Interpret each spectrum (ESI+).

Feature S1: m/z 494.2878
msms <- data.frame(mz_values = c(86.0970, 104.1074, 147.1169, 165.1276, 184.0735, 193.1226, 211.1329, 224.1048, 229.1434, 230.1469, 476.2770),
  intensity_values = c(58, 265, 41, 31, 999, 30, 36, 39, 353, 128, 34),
  ann = c("C5H12N+", "C5H14NO+", "C11H15+", NA, "C5H15NO4P+", NA, NA, NA, "C12H21O4+", NA, NA))
-> Tentatively the lipid PC 15:1 (C23H44NO8P, [M+H]+). Confidence 0.80. Retention 11.0 min.

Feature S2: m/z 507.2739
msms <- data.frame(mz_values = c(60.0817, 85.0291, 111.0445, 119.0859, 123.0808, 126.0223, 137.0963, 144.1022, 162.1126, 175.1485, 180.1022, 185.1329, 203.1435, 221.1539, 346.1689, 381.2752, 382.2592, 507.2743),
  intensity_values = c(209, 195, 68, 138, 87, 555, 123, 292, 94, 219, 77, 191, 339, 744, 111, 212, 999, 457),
  ann = c("C3H10N+", "C4H5O2+", "C6H7O2+", "C9H11+", "C8H11O+", "C2H8NO3S+", "C9H13O+", "C7H14NO2+", "C7H16NO3+", "C13H19+", "C10H14NO2+", "C14H17+", "C14H19O+", "C14H21O2+", "C16H28NO5S+", "C21H37N2O4+", "C21H36NO5+", "C23H43N2O8S+ (precursor)"))
-> Ion formula probably C23H43N2O8S+. Confidence 0.51. Retention 11.1 min.

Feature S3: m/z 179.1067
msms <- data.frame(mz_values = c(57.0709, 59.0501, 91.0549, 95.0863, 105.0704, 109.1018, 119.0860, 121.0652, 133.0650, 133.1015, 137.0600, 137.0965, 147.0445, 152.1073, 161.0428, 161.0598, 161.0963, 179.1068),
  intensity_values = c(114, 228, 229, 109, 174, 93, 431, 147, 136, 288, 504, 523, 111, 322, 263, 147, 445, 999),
  ann = c("C4H9+", "C3H7O+", "C7H7+ (loss of C4H8O2)", "C7H11+ (loss of C4H4O2)", "C8H9+ (loss of C3H6O2)", "C8H13+ (loss of C3H2O2)", "C9H11+ (loss of C2H4O2)", "C8H9O+ (loss of C3H6O)", "C9H9O+ (loss of C2H6O)", "C10H13+ (loss of CH2O2)", "C8H9O2+ (loss of C3H6)", "C9H13O+ (loss of C2H2O)", NA, NA, NA, NA, "C11H13O+ (loss of H2O)", "C11H15O2+ (precursor)"))
-> Ion C11H15O2+, likely [M+H]+ of C11H14O2; structure open. Confidence 0.81. Retention 11.1 min.

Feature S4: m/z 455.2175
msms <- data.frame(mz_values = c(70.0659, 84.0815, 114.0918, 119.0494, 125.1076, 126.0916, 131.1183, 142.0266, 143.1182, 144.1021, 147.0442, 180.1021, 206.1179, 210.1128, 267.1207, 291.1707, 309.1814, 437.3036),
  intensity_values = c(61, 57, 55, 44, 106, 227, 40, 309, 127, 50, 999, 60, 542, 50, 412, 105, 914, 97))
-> Low-mass fragments fit 125.1076 C7H13N2+, 84.0815 C5H10N+, 70.0659 C4H8N+. No formula scored well. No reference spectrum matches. Retention 11.1 min.

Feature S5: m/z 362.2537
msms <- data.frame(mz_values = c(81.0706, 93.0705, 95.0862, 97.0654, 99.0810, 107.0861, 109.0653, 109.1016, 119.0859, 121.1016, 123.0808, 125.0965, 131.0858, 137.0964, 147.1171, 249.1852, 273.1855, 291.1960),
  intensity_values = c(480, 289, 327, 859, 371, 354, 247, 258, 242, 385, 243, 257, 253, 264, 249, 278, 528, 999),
  ann = c("C6H9+", "C7H9+", "C7H11+", "C6H9O+", "C6H11O+", "C8H11+", "C7H9O+", "C8H13+", "C9H11+", "C9H13+", "C8H11O+", "C8H13O+", "C10H11+", "C9H13O+", "C11H15+", "C16H25O2+", "C18H25O2+ (loss of H11NO4)", "C18H27O3+ (loss of H9NO3)"))
-> [M+NH4]+ of C18H32O6; a weak lead is delta14-9-PhytoF, CCC(O)C=CC(O)C1CC(O)C(CCCCCCCC(=O)O)O1 or something close to it. Confidence 0.52. Retention 11.2 min.
Candidates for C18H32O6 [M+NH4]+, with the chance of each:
- delta10-13-PhytoF, CCC1OC(C(O)C=CC(O)CCCCCCCC(=O)O)CC1O: 0.06
- delta14-10-PhytoF, CCC(O)C=CC1OC(C(O)CCCCCCCC(=O)O)CC1O: 0.06
- delta14-9-PhytoF, CCC(O)C=CC(O)C1CC(O)C(CCCCCCCC(=O)O)O1: 0.05
- FA 18:2+4O, CCC(O)C1CC(O)C(C=CC(O)CCCCCCCC(=O)O)O1: 0.04
- other: 0.79

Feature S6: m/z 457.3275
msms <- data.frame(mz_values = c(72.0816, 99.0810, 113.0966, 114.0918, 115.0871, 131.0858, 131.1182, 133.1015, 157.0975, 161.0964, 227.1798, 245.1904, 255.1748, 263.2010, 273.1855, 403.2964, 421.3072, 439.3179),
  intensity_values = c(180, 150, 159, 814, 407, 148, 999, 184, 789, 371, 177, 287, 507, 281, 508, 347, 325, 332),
  ann = c("C4H10N+", "C6H11O+", "C7H13O+", "C6H12NO+", "C5H11N2O+", "C10H11+", "C6H15N2O+", "C10H13+", "C7H13N2O2+", "C11H13O+", "C17H23+", "C17H25O+", NA, "C17H27O2+", NA, "C24H39N2O3+ (loss of 3 H2O)", "C24H41N2O4+ (loss of 2 H2O)", "C24H43N2O5+ (loss of H2O)"))
-> Ion C24H45N2O6+, likely [M+H]+ of C24H44N2O6; structure open. Confidence 0.85. Retention 11.2 min.

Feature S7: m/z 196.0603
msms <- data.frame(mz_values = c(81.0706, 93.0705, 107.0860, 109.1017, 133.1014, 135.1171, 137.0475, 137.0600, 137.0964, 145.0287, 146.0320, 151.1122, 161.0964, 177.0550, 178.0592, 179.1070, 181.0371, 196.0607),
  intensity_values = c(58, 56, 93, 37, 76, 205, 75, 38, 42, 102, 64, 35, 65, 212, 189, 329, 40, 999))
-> Ion formula probably C9H10NO4+. Another ion of the same compound would help confirm this. Retention 11.2 min.

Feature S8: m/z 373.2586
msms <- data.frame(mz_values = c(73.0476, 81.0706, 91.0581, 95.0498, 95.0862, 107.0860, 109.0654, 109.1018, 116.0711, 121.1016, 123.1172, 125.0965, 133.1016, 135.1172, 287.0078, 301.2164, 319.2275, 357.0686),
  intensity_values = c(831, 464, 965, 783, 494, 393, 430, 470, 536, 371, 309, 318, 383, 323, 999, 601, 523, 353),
  ann = c(NA, "C6H9+", NA, "C6H7O+", "C7H11+", "C8H11+", "C7H9O+", "C8H13+", NA, "C9H13+", "C9H15+", "C8H13O+", "C10H13+", "C10H15+", NA, "C20H29O2+ (loss of H8O4)", "C20H31O3+ (loss of 3 H2O)", NA))
-> Ion C20H37O6+, likely [M+H]+ of C20H36O6; structure open. Confidence 0.79. Retention 11.2 min.

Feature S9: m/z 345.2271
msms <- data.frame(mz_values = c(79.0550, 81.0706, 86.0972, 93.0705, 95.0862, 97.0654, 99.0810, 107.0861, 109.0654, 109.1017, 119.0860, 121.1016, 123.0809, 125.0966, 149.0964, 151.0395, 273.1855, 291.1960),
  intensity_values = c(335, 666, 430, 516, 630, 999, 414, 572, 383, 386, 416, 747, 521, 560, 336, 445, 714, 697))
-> Losses from the precursor: 3 H2O to 291.1960. Low-mass fragments fit 121.1016 C9H13+, 119.0860 C9H11+, 109.1017 C8H13+, 109.0654 C7H9O+, 107.0861 C8H11+, 99.0810 C6H11O+, 97.0654 C6H9O+, 95.0862 C7H11+, 93.0705 C7H9+, 86.0972 C5H12N+, 81.0706 C6H9+, 79.0550 C6H7+. No formula scored well. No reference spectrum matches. Retention 11.2 min.

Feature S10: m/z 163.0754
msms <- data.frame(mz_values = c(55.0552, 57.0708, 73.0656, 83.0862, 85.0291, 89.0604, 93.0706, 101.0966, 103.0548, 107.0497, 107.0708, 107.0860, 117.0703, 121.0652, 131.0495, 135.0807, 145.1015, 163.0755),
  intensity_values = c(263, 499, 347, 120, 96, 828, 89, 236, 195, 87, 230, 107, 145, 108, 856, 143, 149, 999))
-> Composition C10H11O2+; not identified further. Retention 11.2 min.

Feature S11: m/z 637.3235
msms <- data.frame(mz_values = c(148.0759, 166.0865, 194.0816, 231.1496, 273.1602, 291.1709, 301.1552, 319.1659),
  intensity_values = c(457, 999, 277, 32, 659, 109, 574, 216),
  ann = c("C9H10NO+", "C9H12NO2+", "C10H12NO3+", NA, "C16H21N2O2+", "C16H23N2O3+", "C17H21N2O3+", "C17H23N2O4+"))
-> Ion formula probably C34H45N4O8+. Confidence 0.51. Retention 11.3 min.

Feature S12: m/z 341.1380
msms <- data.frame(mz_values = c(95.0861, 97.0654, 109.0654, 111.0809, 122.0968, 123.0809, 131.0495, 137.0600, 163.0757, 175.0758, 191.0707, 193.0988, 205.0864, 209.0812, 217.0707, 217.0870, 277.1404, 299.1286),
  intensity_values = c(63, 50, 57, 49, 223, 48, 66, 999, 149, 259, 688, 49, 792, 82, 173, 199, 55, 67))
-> Low-mass fragments fit 122.0968 C8H12N+, 109.0654 C7H9O+, 95.0861 C7H11+. No formula scored well. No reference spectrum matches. Retention 11.3 min.

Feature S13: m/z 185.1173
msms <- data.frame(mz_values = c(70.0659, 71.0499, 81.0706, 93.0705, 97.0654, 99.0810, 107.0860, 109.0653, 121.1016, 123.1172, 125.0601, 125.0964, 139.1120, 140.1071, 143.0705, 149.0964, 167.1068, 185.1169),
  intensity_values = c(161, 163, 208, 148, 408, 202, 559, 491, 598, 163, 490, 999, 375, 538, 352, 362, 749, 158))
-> Losses from the precursor: H2O to 167.1068, CH2O2 to 139.1120, C2H4O2 to 125.0964, CH2O2 + H2O to 121.1016. Low-mass fragments fit 123.1172 C9H15+, 121.1016 C9H13+, 107.0860 C8H11+, 99.0810 C6H11O+, 97.0654 C6H9O+, 93.0705 C7H9+, 81.0706 C6H9+, 71.0499 C4H7O+. No formula scored well. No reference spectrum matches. Retention 11.3 min.

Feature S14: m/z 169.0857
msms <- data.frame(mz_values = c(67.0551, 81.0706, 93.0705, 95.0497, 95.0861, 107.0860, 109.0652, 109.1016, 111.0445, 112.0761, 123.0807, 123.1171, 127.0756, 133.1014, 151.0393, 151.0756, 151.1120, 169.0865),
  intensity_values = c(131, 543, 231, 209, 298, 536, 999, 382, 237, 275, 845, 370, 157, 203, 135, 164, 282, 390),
  ann = c("C5H7+", "C6H9+ (loss of C3H4O3)", "C7H9+ (loss of C2H4O3)", "C6H7O+ (loss of C3H6O2)", "C7H11+ (loss of C2H2O3)", "C8H11+ (loss of CH2O3)", "C7H9O+ (loss of C2H4O2)", NA, "C6H7O2+ (loss of C3H6O)", NA, "C8H11O+ (loss of CH2O2)", NA, "C7H11O2+ (loss of C2H2O)", NA, NA, "C9H11O2+ (loss of H2O)", NA, "C9H13O3+ (precursor)"))
-> Ion C9H13O3+, likely [M+H]+ of C9H12O3; structure open. Confidence 0.77. Retention 11.3 min.

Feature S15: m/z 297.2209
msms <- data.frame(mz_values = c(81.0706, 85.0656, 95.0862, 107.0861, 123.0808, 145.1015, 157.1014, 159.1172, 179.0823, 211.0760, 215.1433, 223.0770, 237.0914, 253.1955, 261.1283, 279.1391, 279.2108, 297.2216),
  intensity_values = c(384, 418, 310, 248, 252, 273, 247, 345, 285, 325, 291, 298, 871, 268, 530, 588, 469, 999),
  ann = c("C6H9+", "C5H9O+", "C7H11+", "C8H11+", "C8H11O+", "C11H13+", "C12H13+", "C12H15+", NA, NA, "C15H19O+ (loss of C6H10)", NA, NA, "C19H25+ (loss of C2H4O)", NA, NA, "C21H27+ (loss of H2O)", "C21H29O+ (precursor)"))
-> Ion formula probably C21H29O+. Confidence 0.86. Retention 11.3 min.
Candidates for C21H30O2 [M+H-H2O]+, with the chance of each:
- progesterone, CC(=O)C1CCC2C3CCC4=CC(=O)CCC4(C)C3CCC12C: 0.09
- CC(=O)C1CCC2C(C=CC3=C(C)CCC(O)C3)=CCCC12C: 0.05
- other: 0.86

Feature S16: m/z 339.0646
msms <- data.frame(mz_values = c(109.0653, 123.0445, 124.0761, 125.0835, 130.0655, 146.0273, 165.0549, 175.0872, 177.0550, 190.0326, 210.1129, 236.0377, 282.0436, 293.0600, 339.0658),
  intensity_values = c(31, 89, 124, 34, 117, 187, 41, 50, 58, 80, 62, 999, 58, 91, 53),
  ann = c(NA, "C7H7O2+", "C7H10NO+", NA, "C9H8N+", "C5H8NO2S+", "C9H9O3+", "C10H11N2O+", "C10H9O3+", "C10H8NOS+", NA, "C11H10NO3S+", "C12H12NO5S+ (loss of C2H3NO)", "C13H13N2O4S+ (loss of CH2O2)", "C14H15N2O6S+ (precursor)"))
-> Ion formula probably C14H15N2O6S+. Confidence 0.79. Retention 11.3 min.

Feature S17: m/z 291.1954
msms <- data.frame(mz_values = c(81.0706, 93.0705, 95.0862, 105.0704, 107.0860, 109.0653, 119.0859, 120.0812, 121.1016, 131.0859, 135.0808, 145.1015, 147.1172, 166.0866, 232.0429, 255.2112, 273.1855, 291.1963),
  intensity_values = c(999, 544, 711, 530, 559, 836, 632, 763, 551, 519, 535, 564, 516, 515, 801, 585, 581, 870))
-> Losses from the precursor: H2O to 273.1855. Low-mass fragments fit 147.1172 C11H15+, 145.1015 C11H13+, 131.0859 C10H11+, 121.1016 C9H13+, 119.0859 C9H11+, 109.0653 C7H9O+, 107.0860 C8H11+, 105.0704 C8H9+, 95.0862 C7H11+, 93.0705 C7H9+, 81.0706 C6H9+. No formula scored well. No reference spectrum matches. Retention 11.4 min.

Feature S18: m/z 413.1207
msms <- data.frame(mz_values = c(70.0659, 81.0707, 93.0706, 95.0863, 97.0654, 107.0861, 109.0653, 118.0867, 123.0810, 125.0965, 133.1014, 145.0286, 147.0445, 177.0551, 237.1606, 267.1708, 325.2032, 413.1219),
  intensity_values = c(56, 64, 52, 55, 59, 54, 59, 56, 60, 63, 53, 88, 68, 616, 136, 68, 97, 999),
  ann = c(NA, "C6H9+", "C7H9+", "C7H11+", "C6H9O+", "C8H11+", "C7H9O+", NA, "C8H11O+", "C8H13O+", "C10H13+", "C9H5O2+", "C9H7O2+", "C10H9O3+", NA, NA, NA, "C20H22NaO8+ (precursor)"))
-> Ion C20H22NaO8+, likely [M+Na]+ of C20H22O8; structure open. Confidence 0.77. Retention 11.4 min.

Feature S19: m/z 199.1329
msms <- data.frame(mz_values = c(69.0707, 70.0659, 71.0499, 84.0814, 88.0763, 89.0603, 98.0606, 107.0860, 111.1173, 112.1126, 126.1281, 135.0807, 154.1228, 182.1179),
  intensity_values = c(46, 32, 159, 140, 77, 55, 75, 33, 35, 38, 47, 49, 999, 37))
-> Low-mass fragments fit 89.0603 C4H9O2+, 71.0499 C4H7O+. No formula scored well. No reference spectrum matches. Retention 11.4 min.

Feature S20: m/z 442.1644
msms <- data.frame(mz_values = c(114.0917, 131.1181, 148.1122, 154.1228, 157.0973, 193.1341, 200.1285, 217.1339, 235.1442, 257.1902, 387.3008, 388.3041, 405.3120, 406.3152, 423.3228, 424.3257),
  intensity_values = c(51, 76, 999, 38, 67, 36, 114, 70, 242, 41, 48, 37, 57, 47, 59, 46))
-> Low-mass fragments fit 148.1122 C10H14N+. Formula candidates: C19H28N3O7S+ (score 0.12, explains 75%). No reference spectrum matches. Retention 11.5 min.

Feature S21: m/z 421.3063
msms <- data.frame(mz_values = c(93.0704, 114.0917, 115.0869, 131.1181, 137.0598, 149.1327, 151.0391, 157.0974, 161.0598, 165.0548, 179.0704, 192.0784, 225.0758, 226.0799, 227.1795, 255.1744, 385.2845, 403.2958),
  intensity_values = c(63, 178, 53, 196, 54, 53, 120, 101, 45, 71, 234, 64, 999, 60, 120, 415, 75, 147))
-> Ion formula probably C24H41N2O4+. Another ion of the same compound would help confirm this. Some main peaks are unassigned, so the spectrum may be mixed. Retention 11.5 min.

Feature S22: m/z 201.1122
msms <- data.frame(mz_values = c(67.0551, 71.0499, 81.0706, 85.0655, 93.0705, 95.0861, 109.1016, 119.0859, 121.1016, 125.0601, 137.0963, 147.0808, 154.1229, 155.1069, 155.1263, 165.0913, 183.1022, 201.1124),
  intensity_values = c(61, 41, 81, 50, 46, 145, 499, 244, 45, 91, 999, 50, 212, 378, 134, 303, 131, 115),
  ann = c("C5H7+", "C4H7O+", "C6H9+", "C5H9O+", "C7H9+", "C7H11+", "C8H13+ (loss of C2H4O4)", "C9H11+ (loss of CH6O4)", "C9H13+ (loss of CH4O4)", "C7H9O2+ (loss of C3H8O2)", "C9H13O+ (loss of CH2O2 + H2O)", "C10H11O+ (loss of 3 H2O)", NA, "C9H15O2+ (loss of CH2O2)", NA, "C10H13O2+ (loss of 2 H2O)", "C10H15O3+ (loss of H2O)", "C10H17O4+ (precursor)"))
-> Ion C10H17O4+, likely [M+H]+ of C10H16O4; structure open. Confidence 0.70. Retention 11.5 min.

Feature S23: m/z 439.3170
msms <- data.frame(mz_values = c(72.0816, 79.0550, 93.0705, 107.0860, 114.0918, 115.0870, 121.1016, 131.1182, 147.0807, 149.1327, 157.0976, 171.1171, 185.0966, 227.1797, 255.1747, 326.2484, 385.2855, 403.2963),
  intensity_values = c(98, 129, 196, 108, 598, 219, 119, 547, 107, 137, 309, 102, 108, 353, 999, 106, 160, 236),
  ann = c("C4H10N+", "C6H7+", "C7H9+", "C8H11+", "C6H12NO+", "C5H11N2O+", "C9H13+", "C6H15N2O+", "C10H11O+", "C11H17+", "C7H13N2O2+", "C13H15+", "C13H13O+", "C17H23+", NA, "C22H32NO+", "C24H37N2O2+ (loss of 3 H2O)", "C24H39N2O3+ (loss of 2 H2O)"))
-> Ion C24H43N2O5+, likely [M+H]+ of C24H42N2O5; structure open. Confidence 0.86. Retention 11.6 min.

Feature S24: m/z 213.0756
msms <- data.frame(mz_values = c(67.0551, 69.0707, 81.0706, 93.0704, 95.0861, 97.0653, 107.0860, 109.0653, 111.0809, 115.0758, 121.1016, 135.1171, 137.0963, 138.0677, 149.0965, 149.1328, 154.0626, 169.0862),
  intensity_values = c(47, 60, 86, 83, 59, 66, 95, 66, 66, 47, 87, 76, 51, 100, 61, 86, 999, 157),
  ann = c("C5H7+", "C5H9+", "C6H9+", "C7H9+", "C7H11+", "C6H9O+", "C8H11+", "C7H9O+", "C7H11O+", "C6H11O2+ (loss of C4H2O3)", NA, NA, NA, "C8H10O2+•", NA, NA, "C8H10O3+•", "C9H13O3+ (loss of CO2)"))
-> [M+H]+ of C10H12O5; a weak lead is 3,4,5-Trimethoxybenzoic acid, COc1cc(C(=O)O)cc(OC)c1OC or something close to it. Confidence 0.63. Retention 11.6 min.
Candidates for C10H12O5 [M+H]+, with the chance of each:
- 3,4,5-Trimethoxybenzoic acid, COc1cc(C(=O)O)cc(OC)c1OC: 0.21
- other: 0.79

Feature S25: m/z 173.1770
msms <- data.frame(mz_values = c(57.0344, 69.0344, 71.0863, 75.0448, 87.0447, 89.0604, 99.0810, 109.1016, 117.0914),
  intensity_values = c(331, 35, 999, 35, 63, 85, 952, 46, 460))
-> No formula scored well. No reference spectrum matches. Retention 11.6 min.

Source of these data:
Species: Mus musculus
Instrument: Q-Exactive
Study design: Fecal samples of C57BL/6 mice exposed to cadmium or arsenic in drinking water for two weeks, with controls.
Sample metadata: material: feces; method: nanoLC Q-Exactive positive DDA; medium: drinking water; strain: C57BL/6; time: 2 weeks exposure
Project: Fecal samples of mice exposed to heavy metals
